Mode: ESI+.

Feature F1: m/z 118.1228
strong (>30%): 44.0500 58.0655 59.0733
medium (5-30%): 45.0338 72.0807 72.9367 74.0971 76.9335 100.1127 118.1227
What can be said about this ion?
[M+H]+ of C6H15NO, probably N,N-Diethylethanolamine, CCN(CC)CCO. Likely class: Organonitrogen compounds. Estimated probability 0.80.
Ranked candidates for C6H15NO [M+H]+: N,N-Diethylethanolamine, CCN(CC)CCO: 0.80; none of these: 0.20
Fragment ions: m/z 44.0500 C2H6N+; m/z 45.0338 C2H5O+; m/z 58.0655 C3H8N+; m/z 72.0807 C4H10N+; m/z 74.0971 C4H12N+; m/z 100.1127 C6H14N+; m/z 118.1227 C6H16NO+ (precursor)

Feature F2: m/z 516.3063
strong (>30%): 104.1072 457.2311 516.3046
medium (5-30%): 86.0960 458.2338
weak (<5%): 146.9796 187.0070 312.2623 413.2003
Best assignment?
Neutral losses: C3H9N to 457.2311. Small ions: 104.1072 C5H14NO+, 86.0960 C5H12N+. Formula candidates: C28H42N3O6+ 0.09. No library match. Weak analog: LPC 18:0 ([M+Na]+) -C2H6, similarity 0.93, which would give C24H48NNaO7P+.

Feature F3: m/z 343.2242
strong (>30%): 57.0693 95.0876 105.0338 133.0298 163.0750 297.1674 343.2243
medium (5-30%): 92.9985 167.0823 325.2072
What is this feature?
Ion formula probably C20H32NaO3+.

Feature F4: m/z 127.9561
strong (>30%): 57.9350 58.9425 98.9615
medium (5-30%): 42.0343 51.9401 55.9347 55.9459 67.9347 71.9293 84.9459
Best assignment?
Reads as inorganic or metal-containing ion. Estimated probability 0.80.

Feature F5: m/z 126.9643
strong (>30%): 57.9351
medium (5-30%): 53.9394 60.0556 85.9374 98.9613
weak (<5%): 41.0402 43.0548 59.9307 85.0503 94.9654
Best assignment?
Reads as inorganic or metal-containing ion. Estimated probability 0.80.

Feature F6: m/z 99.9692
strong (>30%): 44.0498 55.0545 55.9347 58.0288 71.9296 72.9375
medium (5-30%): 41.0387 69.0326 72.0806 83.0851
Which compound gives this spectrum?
Formula: undetermined. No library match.

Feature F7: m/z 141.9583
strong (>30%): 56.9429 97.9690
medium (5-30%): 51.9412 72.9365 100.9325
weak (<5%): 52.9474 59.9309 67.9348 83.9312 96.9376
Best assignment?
Reads as inorganic or metal-containing ion. Estimated probability 0.80.

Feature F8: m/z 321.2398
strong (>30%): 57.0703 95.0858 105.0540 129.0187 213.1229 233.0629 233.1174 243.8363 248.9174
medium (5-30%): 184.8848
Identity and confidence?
Small ions: 105.0540 C4H9O3+, 95.0858 C7H11+, 57.0703 C4H9+. Formula: undetermined. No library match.

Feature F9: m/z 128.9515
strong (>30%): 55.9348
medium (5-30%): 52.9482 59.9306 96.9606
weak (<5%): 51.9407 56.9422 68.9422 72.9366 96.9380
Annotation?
Reads as inorganic or metal-containing ion. Estimated probability 0.80.

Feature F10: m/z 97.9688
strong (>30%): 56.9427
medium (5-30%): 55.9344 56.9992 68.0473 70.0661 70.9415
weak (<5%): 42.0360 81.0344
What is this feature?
Reads as inorganic or metal-containing ion. Estimated probability 0.80.

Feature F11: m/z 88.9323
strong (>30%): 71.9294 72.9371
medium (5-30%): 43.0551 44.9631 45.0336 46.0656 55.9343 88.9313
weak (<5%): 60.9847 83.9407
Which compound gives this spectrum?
Reads as inorganic or metal-containing ion. Estimated probability 0.80.

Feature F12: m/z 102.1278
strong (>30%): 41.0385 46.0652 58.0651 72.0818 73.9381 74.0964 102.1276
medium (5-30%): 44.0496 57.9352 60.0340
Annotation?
Tentatively Triethylamine, CCN(CC)CC (C6H15N, [M+H]+). This spectrum alone may not be enough to confirm it. Estimated probability 0.55.
Ranked candidates for C6H15N [M+H]+: Triethylamine, CCN(CC)CC: 0.55; none of these: 0.45
Fragment ions: m/z 41.0385 C3H5+; m/z 44.0496 C2H6N+; m/z 46.0652 C2H8N+; m/z 58.0651 C3H8N+; m/z 74.0964 C4H12N+; m/z 102.1276 C6H16N+ (precursor)

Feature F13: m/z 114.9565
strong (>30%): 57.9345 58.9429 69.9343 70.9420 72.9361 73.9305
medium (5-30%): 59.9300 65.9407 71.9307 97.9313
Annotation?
Reads as inorganic or metal-containing ion. Estimated probability 0.80.

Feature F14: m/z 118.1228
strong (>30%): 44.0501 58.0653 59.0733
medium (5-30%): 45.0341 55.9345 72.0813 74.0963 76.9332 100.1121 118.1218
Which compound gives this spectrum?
[M+H]+ of C6H15NO, probably N,N-Diethylethanolamine, CCN(CC)CCO. Likely class: Organonitrogen compounds. Estimated probability 0.80.
Ranked candidates for C6H15NO [M+H]+: N,N-Diethylethanolamine, CCN(CC)CCO: 0.80; none of these: 0.20
Fragment ions: m/z 44.0501 C2H6N+; m/z 45.0341 C2H5O+; m/z 58.0653 C3H8N+; m/z 72.0813 C4H10N+; m/z 74.0963 C4H12N+; m/z 100.1121 C6H14N+; m/z 118.1218 C6H16NO+ (precursor)

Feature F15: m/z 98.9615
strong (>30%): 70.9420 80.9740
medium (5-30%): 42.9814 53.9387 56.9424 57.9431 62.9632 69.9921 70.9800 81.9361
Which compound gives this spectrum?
Reads as inorganic or metal-containing ion. Estimated probability 0.80.

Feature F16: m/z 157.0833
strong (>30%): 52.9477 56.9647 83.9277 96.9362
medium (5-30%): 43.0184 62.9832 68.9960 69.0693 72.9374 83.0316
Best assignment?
Reads as inorganic or metal-containing ion. Estimated probability 0.80.

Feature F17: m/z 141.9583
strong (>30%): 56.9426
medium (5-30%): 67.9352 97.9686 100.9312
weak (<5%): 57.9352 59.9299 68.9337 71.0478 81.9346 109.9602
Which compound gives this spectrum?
Reads as inorganic or metal-containing ion. Estimated probability 0.80.

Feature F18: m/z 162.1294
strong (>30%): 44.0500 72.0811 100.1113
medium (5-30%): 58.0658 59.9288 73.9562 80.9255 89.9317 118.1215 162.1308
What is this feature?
Small ions: 100.1113 C6H14N+, 58.0658 C3H8N+, 44.0500 C2H6N+. Formula: undetermined. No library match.

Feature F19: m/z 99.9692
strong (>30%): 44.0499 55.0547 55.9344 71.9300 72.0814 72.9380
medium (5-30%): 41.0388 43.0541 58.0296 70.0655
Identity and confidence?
Formula: undetermined. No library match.

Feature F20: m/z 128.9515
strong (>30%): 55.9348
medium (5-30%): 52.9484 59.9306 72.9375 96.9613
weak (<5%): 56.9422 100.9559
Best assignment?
Reads as inorganic or metal-containing ion. Estimated probability 0.80.

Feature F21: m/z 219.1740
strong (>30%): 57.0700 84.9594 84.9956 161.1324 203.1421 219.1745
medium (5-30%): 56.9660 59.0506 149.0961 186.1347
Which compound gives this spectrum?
C15H23O+; most likely C15H22O as [M+H]+. No structure assigned.

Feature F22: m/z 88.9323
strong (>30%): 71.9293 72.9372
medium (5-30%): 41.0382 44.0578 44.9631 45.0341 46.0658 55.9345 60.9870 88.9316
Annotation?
Reads as inorganic or metal-containing ion. Estimated probability 0.80.

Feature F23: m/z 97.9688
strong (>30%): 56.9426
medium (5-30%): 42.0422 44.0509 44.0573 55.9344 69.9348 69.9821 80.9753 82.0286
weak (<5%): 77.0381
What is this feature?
Reads as inorganic or metal-containing ion. Estimated probability 0.80.

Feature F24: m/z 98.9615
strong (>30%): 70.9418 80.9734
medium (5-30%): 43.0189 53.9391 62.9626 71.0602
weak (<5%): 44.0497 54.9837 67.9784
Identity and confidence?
Reads as inorganic or metal-containing ion. Estimated probability 0.80.

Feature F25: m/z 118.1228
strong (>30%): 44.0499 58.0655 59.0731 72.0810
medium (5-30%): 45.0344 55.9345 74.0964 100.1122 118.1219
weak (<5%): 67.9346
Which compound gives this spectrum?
[M+H]+ of C6H15NO, probably N,N-Diethylethanolamine, CCN(CC)CCO. Likely class: Organonitrogen compounds. Estimated probability 0.80.
Ranked candidates for C6H15NO [M+H]+: N,N-Diethylethanolamine, CCN(CC)CCO: 0.80; none of these: 0.20
Fragment ions: m/z 44.0499 C2H6N+; m/z 45.0344 C2H5O+; m/z 58.0655 C3H8N+; m/z 72.0810 C4H10N+; m/z 74.0964 C4H12N+; m/z 100.1122 C6H14N+; m/z 118.1219 C6H16NO+ (precursor)

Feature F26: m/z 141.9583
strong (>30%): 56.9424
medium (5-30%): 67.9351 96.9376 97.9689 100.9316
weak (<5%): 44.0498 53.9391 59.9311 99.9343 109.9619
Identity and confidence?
Reads as inorganic or metal-containing ion. Estimated probability 0.80.

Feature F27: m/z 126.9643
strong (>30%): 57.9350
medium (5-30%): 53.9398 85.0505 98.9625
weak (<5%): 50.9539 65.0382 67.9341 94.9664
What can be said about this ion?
Reads as inorganic or metal-containing ion. Estimated probability 0.80.

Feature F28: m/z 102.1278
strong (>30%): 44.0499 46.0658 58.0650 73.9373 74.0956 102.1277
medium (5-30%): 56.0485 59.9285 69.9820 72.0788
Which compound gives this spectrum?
[M+H]+ of C6H15N, probably Triethylamine, CCN(CC)CC. Likely class: Organonitrogen compounds. Estimated probability 0.78.
Ranked candidates for C6H15N [M+H]+: Triethylamine, CCN(CC)CC: 0.78; none of these: 0.22
Fragment ions: m/z 44.0499 C2H6N+; m/z 46.0658 C2H8N+; m/z 58.0650 C3H8N+; m/z 74.0956 C4H12N+; m/z 102.1277 C6H16N+ (precursor)

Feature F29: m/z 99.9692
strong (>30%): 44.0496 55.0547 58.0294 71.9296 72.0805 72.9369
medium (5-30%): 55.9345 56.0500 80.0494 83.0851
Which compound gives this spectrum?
Formula: undetermined. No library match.

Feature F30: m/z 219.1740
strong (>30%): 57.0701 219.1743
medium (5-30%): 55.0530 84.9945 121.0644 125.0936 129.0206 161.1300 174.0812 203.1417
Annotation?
C15H23O+; most likely C15H22O as [M+H]+. No structure assigned. Estimated probability 0.81.
Fragment ions: m/z 57.0701 C4H9+; m/z 121.0644 C8H9O+; m/z 203.1417 C14H19O+; m/z 219.1743 C15H23O+ (precursor)

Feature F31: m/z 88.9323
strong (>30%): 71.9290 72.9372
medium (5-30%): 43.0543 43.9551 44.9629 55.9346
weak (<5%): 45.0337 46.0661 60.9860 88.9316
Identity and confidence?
Reads as inorganic or metal-containing ion. Estimated probability 0.80.

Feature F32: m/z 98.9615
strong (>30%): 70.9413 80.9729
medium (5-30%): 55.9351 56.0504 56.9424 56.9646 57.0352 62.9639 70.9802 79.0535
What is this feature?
Reads as inorganic or metal-containing ion. Estimated probability 0.80.

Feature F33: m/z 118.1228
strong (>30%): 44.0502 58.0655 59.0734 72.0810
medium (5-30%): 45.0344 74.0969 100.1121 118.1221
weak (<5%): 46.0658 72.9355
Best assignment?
[M+H]+ of C6H15NO, probably N,N-Diethylethanolamine, CCN(CC)CCO. Likely class: Organonitrogen compounds. Estimated probability 0.80.
Ranked candidates for C6H15NO [M+H]+: N,N-Diethylethanolamine, CCN(CC)CCO: 0.80; none of these: 0.20
Fragment ions: m/z 44.0502 C2H6N+; m/z 45.0344 C2H5O+; m/z 46.0658 C2H8N+; m/z 58.0655 C3H8N+; m/z 72.0810 C4H10N+; m/z 74.0969 C4H12N+; m/z 100.1121 C6H14N+; m/z 118.1221 C6H16NO+ (precursor)

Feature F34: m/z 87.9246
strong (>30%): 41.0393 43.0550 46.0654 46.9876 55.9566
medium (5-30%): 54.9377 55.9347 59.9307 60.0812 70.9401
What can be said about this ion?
Neutral losses: CO to 59.9307. Formula: undetermined. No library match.

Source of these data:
Organism: Homo sapiens
Acquired on: 6545 Q-TOF LC/MS
Study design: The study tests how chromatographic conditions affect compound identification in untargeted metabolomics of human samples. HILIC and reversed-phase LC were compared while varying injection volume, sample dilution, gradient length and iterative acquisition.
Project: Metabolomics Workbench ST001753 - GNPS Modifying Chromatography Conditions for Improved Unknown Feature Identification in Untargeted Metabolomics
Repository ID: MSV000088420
